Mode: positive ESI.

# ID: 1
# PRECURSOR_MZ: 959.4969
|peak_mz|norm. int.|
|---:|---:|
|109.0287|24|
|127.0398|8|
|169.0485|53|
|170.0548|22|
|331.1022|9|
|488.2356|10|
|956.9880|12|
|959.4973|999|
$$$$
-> C49H76NaO17+; most likely C49H76O17 as [M+Na]+. No structure assigned. This ion alone may not settle the call. Estimated probability 0.92. RT = 404 s.
Annotated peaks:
109.0287 C6H5O2+
127.0398 C6H7O3+
959.4973 C49H76NaO17+ (precursor)

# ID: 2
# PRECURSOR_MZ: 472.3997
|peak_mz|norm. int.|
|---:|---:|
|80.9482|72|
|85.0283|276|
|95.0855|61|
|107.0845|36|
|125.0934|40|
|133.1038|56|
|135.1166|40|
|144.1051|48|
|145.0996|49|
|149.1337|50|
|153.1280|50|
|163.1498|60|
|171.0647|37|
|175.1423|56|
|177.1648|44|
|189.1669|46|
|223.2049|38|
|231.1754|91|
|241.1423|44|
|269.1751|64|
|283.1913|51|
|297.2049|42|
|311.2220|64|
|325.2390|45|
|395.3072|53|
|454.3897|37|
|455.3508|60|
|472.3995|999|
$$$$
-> Best ion formula, uncertain: C27H54NO5+. RT = 364 s

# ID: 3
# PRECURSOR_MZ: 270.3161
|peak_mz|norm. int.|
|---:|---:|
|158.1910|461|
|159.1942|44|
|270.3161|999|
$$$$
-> Best ion formula, uncertain: C18H40N+. Likely class: Organonitrogen compounds. Estimated probability 0.65. RT = 376 s.
Annotated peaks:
158.1910 C10H24N+
270.3161 C18H40N+ (precursor)

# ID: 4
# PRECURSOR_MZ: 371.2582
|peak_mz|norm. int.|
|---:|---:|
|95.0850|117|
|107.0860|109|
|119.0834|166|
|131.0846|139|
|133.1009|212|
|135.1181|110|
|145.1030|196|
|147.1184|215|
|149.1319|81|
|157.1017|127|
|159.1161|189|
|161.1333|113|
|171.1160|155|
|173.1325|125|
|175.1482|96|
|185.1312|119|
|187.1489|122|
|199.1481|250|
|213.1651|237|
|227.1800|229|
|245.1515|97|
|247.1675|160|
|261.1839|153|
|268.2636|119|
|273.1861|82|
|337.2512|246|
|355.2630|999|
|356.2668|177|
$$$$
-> Composition C24H35O3+; not identified further. This scan alone may not settle the call. RT = 356 s

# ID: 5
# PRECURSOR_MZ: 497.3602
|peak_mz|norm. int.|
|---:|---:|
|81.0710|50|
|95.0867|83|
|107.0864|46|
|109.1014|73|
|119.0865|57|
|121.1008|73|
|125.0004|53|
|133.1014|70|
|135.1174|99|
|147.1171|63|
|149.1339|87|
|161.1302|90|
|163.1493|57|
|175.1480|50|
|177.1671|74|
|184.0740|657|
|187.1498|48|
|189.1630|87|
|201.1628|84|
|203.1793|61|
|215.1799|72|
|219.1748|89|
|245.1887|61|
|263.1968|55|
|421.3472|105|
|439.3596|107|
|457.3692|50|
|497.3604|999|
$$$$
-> Small ions: 147.1171 C11H15+, 135.1174 C10H15+, 133.1014 C10H13+, 121.1008 C9H13+, 119.0865 C9H11+, 109.1014 C8H13+, 107.0864 C8H11+. Ranked ion formulas (unconfirmed): C30H50NaO4+ (score 0.25, explains 77%). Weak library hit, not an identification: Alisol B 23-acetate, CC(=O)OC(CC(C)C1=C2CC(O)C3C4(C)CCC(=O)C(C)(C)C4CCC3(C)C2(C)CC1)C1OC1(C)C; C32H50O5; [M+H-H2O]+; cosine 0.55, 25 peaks. RT = 393 s

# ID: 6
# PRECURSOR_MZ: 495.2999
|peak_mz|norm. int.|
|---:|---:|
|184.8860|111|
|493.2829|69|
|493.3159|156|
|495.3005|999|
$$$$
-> Best ion formula, uncertain: C33H39N2O2+. This scan alone may not settle the call. RT = 561 s

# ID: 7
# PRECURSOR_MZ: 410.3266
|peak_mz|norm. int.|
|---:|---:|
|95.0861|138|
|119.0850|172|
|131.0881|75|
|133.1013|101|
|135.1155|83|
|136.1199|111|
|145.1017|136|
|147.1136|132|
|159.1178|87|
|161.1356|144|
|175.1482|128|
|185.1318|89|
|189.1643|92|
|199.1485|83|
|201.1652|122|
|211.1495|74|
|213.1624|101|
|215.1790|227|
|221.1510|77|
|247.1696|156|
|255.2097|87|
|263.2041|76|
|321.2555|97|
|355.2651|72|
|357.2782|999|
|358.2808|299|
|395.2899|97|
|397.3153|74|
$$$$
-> C24H44NO4+; most likely C24H40O4 as [M+NH4]+. No structure assigned. Likely class: Steroids and steroid derivatives. Estimated probability 0.70. RT = 375 s.
Structure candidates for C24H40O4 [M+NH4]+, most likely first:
Deoxycholic acid, CC(CCC(=O)O)C1CCC2C3CCC4CC(O)CCC4(C)C3CC(O)C12C (0.11)
Hyodeoxycholic acid, CC(CCC(=O)O)C1CCC2C3CC(O)C4CC(O)CCC4(C)C3CCC12C (0.06)
Isodeoxycholic acid, CC(CCC(=O)O)C1CCC2C3C(O)CC4CCCCC4(C)C3CC(O)C12C (0.04)
Avideoxycholic acid, CC(CCC(=O)O)C1C(O)CC2C3CCC4CC(O)CCC4(C)C3CCC21C (0.03)
not listed (0.76)
Annotated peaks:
95.0861 C7H11+
119.0850 C9H11+
133.1013 C10H13+
145.1017 C11H13+
159.1178 C12H15+
175.1482 C13H19+
189.1643 C14H21+
199.1485 C15H19+
201.1652 C15H21+
211.1495 C16H19+
215.1790 C16H23+
357.2782 C24H37O2+

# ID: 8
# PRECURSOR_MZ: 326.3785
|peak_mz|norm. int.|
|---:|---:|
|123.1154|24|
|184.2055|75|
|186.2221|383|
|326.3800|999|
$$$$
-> Likely Didecyl-dimethylammonium, CCCCCCCCCC[N+](C)(C)CCCCCCCCCC or a close isomer (C22H48N, [M]+). Likely class: Organonitrogen compounds. Estimated probability 0.86. RT = 449 s.
Structure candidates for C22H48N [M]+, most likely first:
Didecyl-dimethylammonium, CCCCCCCCCC[N+](C)(C)CCCCCCCCCC (0.86)
not listed (0.14)
Annotated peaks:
184.2055 C12H26N+
186.2221 C12H28N+
326.3800 C22H48N+ (precursor)

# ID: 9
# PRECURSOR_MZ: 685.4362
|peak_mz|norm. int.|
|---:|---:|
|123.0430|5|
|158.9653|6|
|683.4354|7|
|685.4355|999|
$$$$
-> Composition C42H63NaO4P+; not identified further. This ion alone may not settle the call. RT = 680 s

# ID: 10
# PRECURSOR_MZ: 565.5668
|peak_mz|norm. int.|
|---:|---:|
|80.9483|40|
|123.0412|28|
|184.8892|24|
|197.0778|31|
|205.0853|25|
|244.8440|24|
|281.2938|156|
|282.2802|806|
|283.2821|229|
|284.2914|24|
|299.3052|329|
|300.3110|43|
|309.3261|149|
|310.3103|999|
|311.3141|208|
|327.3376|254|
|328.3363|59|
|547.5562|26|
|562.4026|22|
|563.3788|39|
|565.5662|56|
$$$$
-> Likely N-[2-(hexadecanoylamino)ethyl]octadecanamide, CCCCCCCCCCCCCCCCCC(=O)NCCNC(=O)CCCCCCCCCCCCCCC or a close isomer (C36H72N2O2, [M+H]+). Likely class: Fatty Acyls. Estimated probability 0.73. RT = 598 s.
Structure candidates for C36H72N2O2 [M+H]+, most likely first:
N-[2-(hexadecanoylamino)ethyl]octadecanamide, CCCCCCCCCCCCCCCCCC(=O)NCCNC(=O)CCCCCCCCCCCCCCC (0.73)
not listed (0.27)
Annotated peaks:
282.2802 C18H36NO+
299.3052 C18H39N2O+
309.3261 C20H41N2+
310.3103 C20H40NO+
327.3376 C20H43N2O+
565.5662 C36H73N2O2+ (precursor)

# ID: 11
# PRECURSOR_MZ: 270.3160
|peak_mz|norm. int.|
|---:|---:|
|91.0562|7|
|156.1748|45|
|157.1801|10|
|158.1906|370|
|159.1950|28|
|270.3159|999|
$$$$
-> [M]+ of C18H40N, probably Dimethyldioctylammonium, CCCCCCCC[N+](C)(C)CCCCCCCC. Likely class: Organonitrogen compounds. Estimated probability 0.83. RT = 374 s.
Structure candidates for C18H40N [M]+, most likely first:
Dimethyldioctylammonium, CCCCCCCC[N+](C)(C)CCCCCCCC (0.83)
not listed (0.17)
Annotated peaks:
156.1748 C10H22N+
158.1906 C10H24N+
270.3159 C18H40N+ (precursor)

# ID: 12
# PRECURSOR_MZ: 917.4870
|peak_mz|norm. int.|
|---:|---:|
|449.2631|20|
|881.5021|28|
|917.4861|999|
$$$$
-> Best ion formula, uncertain: C47H74NaO16+. This scan alone may not settle the call. RT = 379 s

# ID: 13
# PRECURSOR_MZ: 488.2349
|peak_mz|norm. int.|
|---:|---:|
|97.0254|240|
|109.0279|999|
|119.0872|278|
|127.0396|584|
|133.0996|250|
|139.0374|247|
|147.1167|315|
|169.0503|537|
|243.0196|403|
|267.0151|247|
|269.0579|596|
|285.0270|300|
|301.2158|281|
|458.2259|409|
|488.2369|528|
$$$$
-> Neutral losses: CH2O to 458.2259. Small ions: 147.1167 C11H15+, 127.0396 C6H7O3+. RT = 404 s

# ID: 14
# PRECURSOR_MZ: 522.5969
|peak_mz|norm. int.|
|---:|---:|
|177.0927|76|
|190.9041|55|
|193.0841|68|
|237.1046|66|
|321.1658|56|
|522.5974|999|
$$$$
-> Best ion formula, uncertain: C36H76N+. RT = 578 s

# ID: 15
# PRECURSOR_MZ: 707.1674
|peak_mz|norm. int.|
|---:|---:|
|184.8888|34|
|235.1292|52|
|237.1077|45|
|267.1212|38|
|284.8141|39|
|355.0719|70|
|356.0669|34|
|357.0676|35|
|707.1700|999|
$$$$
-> Likely siloxane background ion. This scan alone may not settle the call. Estimated probability 0.93. RT = 577 s

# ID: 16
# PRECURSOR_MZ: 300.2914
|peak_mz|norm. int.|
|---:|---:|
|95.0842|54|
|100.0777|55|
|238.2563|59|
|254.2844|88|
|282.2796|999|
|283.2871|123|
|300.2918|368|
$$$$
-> C18H38NO2+; most likely C18H37NO2 as [M+H]+. No structure assigned. This scan alone may not settle the call. Estimated probability 0.70. RT = 380 s.
Annotated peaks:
254.2844 C17H36N+
282.2796 C18H36NO+
300.2918 C18H38NO2+ (precursor)

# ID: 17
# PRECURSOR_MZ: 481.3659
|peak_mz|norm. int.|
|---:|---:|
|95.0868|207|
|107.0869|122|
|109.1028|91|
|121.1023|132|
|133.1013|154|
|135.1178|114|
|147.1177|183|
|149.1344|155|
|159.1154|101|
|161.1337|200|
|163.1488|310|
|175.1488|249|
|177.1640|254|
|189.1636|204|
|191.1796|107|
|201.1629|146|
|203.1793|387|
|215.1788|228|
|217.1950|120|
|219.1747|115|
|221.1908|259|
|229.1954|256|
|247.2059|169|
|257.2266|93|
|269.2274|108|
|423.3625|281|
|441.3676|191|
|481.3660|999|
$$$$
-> C30H50NaO3+; most likely C30H50O3 as [M+Na]+. No structure assigned. Estimated probability 0.86. RT = 445 s.
Annotated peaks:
121.1023 C9H13+
133.1013 C10H13+
135.1178 C10H15+
147.1177 C11H15+
161.1337 C12H17+
163.1488 C12H19+
175.1488 C13H19+
177.1640 C13H21+
189.1636 C14H21+
191.1796 C14H23+
203.1793 C15H23+
217.1950 C16H25+
219.1747 C15H23O+
221.1908 C15H25O+
229.1954 C17H25+
247.2059 C17H27O+
257.2266 C19H29+
269.2274 C20H29+
481.3660 C30H50NaO3+ (precursor)

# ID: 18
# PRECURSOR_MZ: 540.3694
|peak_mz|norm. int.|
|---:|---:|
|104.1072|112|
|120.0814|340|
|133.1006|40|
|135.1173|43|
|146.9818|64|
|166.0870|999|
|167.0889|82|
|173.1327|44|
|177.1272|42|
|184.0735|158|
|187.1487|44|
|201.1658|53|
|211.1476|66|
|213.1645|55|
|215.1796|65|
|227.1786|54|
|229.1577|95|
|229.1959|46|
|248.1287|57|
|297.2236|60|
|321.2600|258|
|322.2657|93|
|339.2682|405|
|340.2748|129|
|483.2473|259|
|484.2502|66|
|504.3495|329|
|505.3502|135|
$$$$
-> [M+H]+ of C33H49NO5, probably Phe-DCA, CC(CCC(=O)NC(Cc1ccccc1)C(=O)O)C1CCC2C3CCC4CC(O)CCC4(C)C3CC(O)C12C. Likely class: Steroids and steroid derivatives. Estimated probability 0.71. RT = 388 s.
Structure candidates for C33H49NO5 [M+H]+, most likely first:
Phe-DCA, CC(CCC(=O)NC(Cc1ccccc1)C(=O)O)C1CCC2C3CCC4CC(O)CCC4(C)C3CC(O)C12C (0.71)
Phenylalanine conjugated chenodeoxycholic acid, CC(CCC(=O)NC(Cc1ccccc1)C(=O)O)C1CCC2C3C(O)CC4CC(O)CCC4(C)C3CCC12C (0.04)
not listed (0.25)
Annotated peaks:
104.1072 C5H14NO+
120.0814 C8H10N+ phenylalanine immonium
133.1006 C10H13+
135.1173 C10H15+
166.0870 C9H12NO2+
173.1327 C13H17+
177.1272 C12H17O+
184.0735 C9H12O4+•
187.1487 C14H19+
211.1476 C16H19+
213.1645 C16H21+
215.1796 C16H23+
229.1959 C17H25+
248.1287 C14H18NO3+
321.2600 C24H33+
339.2682 C24H35O+
504.3495 C33H46NO3+

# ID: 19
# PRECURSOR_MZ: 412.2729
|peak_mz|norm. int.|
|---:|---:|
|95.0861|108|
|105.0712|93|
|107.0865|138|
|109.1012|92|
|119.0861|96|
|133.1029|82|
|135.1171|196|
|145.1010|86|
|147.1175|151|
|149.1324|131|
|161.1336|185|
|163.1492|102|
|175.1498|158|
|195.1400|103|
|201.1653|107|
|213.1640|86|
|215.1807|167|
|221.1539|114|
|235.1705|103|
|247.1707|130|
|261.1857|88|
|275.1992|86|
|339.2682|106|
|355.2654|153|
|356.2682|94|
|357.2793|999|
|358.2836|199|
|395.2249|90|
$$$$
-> Small ions: 163.1492 C12H19+, 161.1336 C12H17+, 149.1324 C11H17+, 147.1175 C11H15+, 145.1010 C11H13+, 135.1171 C10H15+, 119.0861 C9H11+, 109.1012 C8H13+, 107.0865 C8H11+, 95.0861 C7H11+. RT = 372 s

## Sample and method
Source: Acinonyx jubatus
Acquired on: maXis
Study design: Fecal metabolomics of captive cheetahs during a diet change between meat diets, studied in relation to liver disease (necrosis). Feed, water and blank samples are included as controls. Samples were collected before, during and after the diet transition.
Method: C18 positive ESI maXis
Material: feces
Treatment: original diet (Special Beef)
Health: unhealthy
Title: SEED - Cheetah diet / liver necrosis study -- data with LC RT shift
